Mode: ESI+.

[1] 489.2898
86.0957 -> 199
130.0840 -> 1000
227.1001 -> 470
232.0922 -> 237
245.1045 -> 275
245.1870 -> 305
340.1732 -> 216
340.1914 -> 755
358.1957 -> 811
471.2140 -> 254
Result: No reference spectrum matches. No confident formula. Small ions: 86.0957 C5H12N+. Possible markers: 86.0957 (leucine or isoleucine immonium). Retention time: 13.2 min.

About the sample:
Source given for the study: vinegar
Mass spectrometer: Agilent 5977B,  TripleTOF5600
Material: commercial vinegar
Dataset: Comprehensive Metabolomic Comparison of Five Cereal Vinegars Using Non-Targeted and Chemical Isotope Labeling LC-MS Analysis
Tags: GC-MS, LC-MS
